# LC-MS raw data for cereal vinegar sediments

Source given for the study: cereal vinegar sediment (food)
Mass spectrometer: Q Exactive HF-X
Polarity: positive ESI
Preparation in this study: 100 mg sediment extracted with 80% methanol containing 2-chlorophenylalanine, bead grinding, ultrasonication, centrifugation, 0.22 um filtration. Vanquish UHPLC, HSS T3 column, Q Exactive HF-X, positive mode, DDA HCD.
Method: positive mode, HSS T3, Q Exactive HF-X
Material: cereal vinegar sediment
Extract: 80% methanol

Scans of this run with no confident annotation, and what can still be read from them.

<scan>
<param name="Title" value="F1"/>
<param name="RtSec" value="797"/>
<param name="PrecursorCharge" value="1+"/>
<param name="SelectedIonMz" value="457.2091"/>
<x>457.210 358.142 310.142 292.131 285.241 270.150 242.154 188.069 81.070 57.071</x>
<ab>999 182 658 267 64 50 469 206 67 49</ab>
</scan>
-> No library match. Formula: undetermined. Low-mass fragments fit 81.070 C6H9+.

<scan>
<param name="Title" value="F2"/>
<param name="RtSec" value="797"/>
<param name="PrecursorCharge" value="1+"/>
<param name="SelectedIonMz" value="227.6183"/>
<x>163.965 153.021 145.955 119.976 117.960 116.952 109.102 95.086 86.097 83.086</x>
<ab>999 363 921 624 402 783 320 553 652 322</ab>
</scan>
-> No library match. Formula: undetermined.

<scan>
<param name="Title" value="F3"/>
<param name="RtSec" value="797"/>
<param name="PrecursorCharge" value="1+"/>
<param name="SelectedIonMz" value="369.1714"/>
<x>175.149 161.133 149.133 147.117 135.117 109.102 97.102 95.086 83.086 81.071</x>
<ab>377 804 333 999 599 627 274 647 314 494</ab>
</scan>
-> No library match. Formula candidates: C22H26ClN2O+ 0.14. Low-mass fragments fit 161.133 C12H17+, 149.133 C11H17+, 147.117 C11H15+, 135.117 C10H15+, 109.102 C8H13+, 97.102 C7H13+, 95.086 C7H11+, 83.086 C6H11+, 81.071 C6H9+.

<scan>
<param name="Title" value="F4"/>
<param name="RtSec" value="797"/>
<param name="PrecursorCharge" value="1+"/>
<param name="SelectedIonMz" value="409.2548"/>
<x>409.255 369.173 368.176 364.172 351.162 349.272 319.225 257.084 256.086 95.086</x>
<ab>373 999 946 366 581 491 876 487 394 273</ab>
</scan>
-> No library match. Formula: undetermined. Low-mass fragments fit 95.086 C7H11+.

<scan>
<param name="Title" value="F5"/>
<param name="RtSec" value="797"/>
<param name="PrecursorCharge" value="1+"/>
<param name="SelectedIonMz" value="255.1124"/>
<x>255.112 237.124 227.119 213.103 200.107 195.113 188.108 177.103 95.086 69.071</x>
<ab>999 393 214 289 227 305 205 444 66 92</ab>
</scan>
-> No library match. Formula: undetermined. Losses from the precursor: CO to 227.119, C2H2O to 213.103. Low-mass fragments fit 95.086 C7H11+, 69.071 C5H9+.

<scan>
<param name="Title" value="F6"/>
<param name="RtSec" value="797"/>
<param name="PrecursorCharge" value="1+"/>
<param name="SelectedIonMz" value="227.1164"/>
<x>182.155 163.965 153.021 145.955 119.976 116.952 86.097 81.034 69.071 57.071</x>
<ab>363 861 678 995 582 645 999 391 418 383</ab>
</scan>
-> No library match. Formula: undetermined. Losses from the precursor: C2H8NO4P to 86.097. Low-mass fragments fit 86.097 C5H12N+, 81.034 C5H5O+, 69.071 C5H9+.

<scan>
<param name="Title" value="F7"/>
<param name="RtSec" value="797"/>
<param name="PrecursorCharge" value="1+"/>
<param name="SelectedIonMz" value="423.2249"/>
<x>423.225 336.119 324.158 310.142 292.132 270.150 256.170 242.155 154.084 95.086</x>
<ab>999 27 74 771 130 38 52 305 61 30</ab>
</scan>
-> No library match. Formula candidates: C23H32N2NaO4+ 0.10.

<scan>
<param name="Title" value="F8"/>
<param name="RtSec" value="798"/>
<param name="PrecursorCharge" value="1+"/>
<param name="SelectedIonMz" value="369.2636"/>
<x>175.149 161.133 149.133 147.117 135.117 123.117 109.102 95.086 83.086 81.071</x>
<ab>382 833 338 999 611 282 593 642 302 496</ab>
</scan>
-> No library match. Formula candidates: C21H37O5+ 0.89. The first would be C21H36O5 as [M+H]+. Assuming C21H37O5+: peaks explained: 175.149 C13H19+, 161.133 C12H17+, 149.133 C11H17+, 147.117 C11H15+, 135.117 C10H15+, 123.117 C9H15+, 109.102 C8H13+, 95.086 C7H11+, 83.086 C6H11+, 81.071 C6H9+.

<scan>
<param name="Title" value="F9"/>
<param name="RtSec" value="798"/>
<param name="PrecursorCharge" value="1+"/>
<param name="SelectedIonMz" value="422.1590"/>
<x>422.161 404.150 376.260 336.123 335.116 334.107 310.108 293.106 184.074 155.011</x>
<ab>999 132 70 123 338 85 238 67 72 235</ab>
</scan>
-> Tentative composition C24H24NO6+. A better scan would help confirm this.
Fragment ions: 422.161 C24H24NO6+ (precursor); 404.150 C24H22NO5+ (H2O lost); 336.123 C20H18NO4+ (C4H6O2 lost); 335.116 C20H17NO4+•; 310.108 C18H16NO4+ (C6H8O2 lost); 293.106 C18H15NO3+•; 184.074 C9H12O4+•

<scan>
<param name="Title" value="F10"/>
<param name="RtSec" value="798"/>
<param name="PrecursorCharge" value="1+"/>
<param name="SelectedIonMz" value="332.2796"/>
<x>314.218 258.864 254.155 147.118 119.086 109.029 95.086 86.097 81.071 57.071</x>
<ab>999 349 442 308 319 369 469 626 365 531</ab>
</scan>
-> Tentative composition C18H38NO4+.
Fragment ions: 147.118 C11H15+ (C7H23NO4 lost); 119.086 C9H11+; 109.029 C6H5O2+; 95.086 C7H11+; 81.071 C6H9+; 57.071 C4H9+

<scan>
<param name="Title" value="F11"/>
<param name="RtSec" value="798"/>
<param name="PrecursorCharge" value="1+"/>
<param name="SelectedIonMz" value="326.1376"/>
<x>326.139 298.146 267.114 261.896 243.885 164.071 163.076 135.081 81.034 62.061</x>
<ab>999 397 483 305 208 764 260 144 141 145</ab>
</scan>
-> Tentative composition C19H20NO4+.
Fragment ions: 326.139 C19H20NO4+ (precursor); 298.146 C18H20NO3+ (CO lost); 164.071 C9H10NO2+ (C10H10O2 lost); 163.076 C10H11O2+ (C9H9NO2 lost); 135.081 C9H11O+ (C10H9NO3 lost); 81.034 C5H5O+; 62.061 C2H8NO+

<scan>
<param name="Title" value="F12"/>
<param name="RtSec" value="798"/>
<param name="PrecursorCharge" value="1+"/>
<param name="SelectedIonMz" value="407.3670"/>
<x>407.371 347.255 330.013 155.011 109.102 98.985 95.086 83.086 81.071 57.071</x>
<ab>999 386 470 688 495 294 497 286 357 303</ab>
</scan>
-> Composition C30H47+; not identified further. A better scan would help confirm this.

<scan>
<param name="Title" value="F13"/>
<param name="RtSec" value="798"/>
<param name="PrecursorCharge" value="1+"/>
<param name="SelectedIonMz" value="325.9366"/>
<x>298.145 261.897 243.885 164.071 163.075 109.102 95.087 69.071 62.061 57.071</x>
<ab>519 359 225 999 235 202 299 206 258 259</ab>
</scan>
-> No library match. Formula: undetermined. Low-mass fragments fit 109.102 C8H13+, 95.087 C7H11+, 69.071 C5H9+, 62.061 C2H8NO+, 57.071 C4H9+.

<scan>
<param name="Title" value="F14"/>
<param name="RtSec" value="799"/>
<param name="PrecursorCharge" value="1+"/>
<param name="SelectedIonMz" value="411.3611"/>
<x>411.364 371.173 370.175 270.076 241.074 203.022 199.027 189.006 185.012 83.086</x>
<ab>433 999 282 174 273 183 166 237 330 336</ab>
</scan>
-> Tentative composition C29H47O+. A better scan would help confirm this. Some main peaks are unassigned, so the spectrum may be mixed.

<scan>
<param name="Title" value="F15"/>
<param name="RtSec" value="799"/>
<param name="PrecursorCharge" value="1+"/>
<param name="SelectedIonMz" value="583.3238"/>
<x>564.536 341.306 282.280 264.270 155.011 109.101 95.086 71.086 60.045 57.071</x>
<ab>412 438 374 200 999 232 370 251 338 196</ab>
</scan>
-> Tentative composition C27H52O11P+. Another ion of the same compound would help confirm this.
Fragment ions: 341.306 C21H41O3+; 155.011 C3H8O5P+; 109.101 C8H13+; 95.086 C7H11+; 71.086 C5H11+; 57.071 C4H9+

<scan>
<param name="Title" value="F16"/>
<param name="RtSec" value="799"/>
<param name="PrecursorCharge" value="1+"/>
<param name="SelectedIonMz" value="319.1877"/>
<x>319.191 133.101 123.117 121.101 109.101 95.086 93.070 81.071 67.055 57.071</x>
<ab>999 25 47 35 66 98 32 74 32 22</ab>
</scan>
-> Tentative composition C17H28NaO4+. Another ion of the same compound would help confirm this.
Fragment ions: 319.191 C17H28NaO4+ (precursor); 123.117 C9H15+ (C8H13NaO4 lost); 121.101 C9H13+ (C8H15NaO4 lost); 109.101 C8H13+; 95.086 C7H11+; 93.070 C7H9+; 81.071 C6H9+; 67.055 C5H7+; 57.071 C4H9+

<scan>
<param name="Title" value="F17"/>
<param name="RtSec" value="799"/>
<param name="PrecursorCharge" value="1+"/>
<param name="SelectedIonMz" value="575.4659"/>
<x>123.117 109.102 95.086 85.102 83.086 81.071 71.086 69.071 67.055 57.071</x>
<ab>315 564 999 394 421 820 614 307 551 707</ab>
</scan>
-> Tentative composition C36H63O5+.
Fragment ions: 123.117 C9H15+; 109.102 C8H13+; 95.086 C7H11+; 85.102 C6H13+; 83.086 C6H11+; 81.071 C6H9+; 71.086 C5H11+; 69.071 C5H9+; 67.055 C5H7+; 57.071 C4H9+

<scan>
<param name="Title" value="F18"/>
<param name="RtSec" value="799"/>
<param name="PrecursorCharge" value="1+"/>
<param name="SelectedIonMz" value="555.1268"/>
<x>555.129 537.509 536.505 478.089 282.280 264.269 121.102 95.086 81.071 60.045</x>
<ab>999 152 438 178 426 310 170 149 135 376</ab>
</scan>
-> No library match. Formula: undetermined. Low-mass fragments fit 121.102 C9H13+, 95.086 C7H11+, 81.071 C6H9+, 60.045 C2H6NO+.

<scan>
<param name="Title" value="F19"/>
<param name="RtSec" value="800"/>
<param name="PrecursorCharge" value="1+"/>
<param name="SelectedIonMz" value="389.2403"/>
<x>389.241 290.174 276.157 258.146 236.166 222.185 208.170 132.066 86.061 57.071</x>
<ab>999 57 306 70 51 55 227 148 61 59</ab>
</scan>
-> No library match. Formula: undetermined. Low-mass fragments fit 132.066 C5H10NO3+, 86.061 C4H8NO+, 57.071 C4H9+.

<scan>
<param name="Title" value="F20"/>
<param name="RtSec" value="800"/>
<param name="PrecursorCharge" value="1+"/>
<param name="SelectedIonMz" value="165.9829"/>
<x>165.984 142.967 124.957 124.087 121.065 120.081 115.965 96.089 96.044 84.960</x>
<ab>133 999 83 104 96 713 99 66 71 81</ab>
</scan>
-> Reads as iron adduct ion (FeC5H6N2O+).

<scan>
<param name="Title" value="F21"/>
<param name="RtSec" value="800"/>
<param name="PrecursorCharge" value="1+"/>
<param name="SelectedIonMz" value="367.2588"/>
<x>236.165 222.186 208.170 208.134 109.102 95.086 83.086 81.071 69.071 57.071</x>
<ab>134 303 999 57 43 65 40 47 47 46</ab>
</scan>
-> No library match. Formula candidates: C20H35N2O4+ 0.78. The first would be C20H34N2O4 as [M+H]+. Assuming C20H35N2O4+: assigned ions: 236.165 C14H22NO2+, 222.186 C14H24NO+, 208.170 C13H22NO+, 208.134 C12H18NO2+, 109.102 C8H13+, 95.086 C7H11+, 83.086 C6H11+, 81.071 C6H9+, 69.071 C5H9+, 57.071 C4H9+.

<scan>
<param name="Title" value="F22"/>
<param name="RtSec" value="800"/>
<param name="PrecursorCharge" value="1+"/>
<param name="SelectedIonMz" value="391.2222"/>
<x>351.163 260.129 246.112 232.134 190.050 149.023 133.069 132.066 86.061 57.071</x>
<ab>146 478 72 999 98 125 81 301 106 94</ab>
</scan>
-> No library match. Formula candidates: C21H31N2O5+ 0.44. Low-mass fragments fit 132.066 C5H10NO3+, 86.061 C4H8NO+, 57.071 C4H9+.

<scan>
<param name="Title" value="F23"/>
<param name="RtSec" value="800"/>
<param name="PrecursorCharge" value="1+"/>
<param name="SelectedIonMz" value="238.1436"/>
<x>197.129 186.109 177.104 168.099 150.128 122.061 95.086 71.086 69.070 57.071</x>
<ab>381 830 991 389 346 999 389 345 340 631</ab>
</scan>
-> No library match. Formula: undetermined. Low-mass fragments fit 150.128 C10H16N+, 122.061 C7H8NO+, 95.086 C7H11+, 71.086 C5H11+, 69.070 C5H9+, 57.071 C4H9+.

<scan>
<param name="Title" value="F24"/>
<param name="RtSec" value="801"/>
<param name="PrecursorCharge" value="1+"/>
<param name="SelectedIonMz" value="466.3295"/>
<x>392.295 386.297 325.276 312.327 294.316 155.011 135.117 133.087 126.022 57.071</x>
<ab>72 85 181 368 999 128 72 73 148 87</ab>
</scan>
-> Likely formula C23H48NO6P ([M+H]+, ion C23H49NO6P+). Class: Glycerophospholipids.
Fragment ions: 392.295 C20H43NO4P+ (C3H6O2 lost); 325.276 C20H37O3+ (C3H12NO3P lost); 312.327 C20H42NO+ (C3H7O5P lost); 294.316 C20H40N+ (C3H9O6P lost); 155.011 C3H8O5P+; 135.117 C10H15+; 57.071 C4H9+

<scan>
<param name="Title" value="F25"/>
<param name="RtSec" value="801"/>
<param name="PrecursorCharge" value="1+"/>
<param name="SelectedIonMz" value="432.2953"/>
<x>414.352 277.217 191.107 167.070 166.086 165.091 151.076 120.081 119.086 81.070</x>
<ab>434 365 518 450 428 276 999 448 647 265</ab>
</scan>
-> Tentative composition C22H42NO7+. Another ion of the same compound would help confirm this.
Fragment ions: 191.107 C12H15O2+; 167.070 C9H11O3+; 151.076 C9H11O2+; 119.086 C9H11+; 81.070 C6H9+

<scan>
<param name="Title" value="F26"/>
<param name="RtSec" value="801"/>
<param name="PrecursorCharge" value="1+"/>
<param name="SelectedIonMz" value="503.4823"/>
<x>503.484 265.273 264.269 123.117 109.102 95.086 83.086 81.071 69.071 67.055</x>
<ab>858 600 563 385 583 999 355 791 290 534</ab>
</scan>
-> Tentative composition C34H63O2+.
Fragment ions: 503.484 C34H63O2+ (precursor); 123.117 C9H15+; 109.102 C8H13+; 95.086 C7H11+; 83.086 C6H11+; 81.071 C6H9+; 69.071 C5H9+; 67.055 C5H7+

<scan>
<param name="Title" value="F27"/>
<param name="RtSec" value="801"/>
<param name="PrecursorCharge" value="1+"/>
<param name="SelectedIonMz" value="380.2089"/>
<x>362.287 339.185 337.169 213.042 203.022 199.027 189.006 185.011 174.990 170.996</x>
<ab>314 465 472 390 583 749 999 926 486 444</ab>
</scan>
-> Likely metal adduct ion.

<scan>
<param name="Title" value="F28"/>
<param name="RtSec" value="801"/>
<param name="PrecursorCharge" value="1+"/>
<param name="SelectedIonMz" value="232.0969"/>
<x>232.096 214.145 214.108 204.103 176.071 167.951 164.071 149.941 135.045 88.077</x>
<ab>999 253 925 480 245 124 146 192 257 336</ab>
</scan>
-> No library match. Formula: undetermined. Losses from the precursor: CO to 204.103. Low-mass fragments fit 88.077 C4H10NO+.

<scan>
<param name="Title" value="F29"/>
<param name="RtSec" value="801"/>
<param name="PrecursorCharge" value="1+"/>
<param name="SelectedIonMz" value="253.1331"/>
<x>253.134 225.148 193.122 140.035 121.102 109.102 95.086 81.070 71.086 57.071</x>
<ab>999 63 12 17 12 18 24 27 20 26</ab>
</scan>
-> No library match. Formula: undetermined. Low-mass fragments fit 121.102 C9H13+, 109.102 C8H13+, 95.086 C7H11+, 81.070 C6H9+, 71.086 C5H11+, 57.071 C4H9+.

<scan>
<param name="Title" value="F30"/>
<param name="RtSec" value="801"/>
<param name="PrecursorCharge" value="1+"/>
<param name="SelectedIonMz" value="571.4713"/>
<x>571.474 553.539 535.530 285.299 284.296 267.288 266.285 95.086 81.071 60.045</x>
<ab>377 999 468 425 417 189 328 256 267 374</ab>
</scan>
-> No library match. Formula: undetermined. Low-mass fragments fit 95.086 C7H11+, 81.071 C6H9+, 60.045 C2H6NO+.
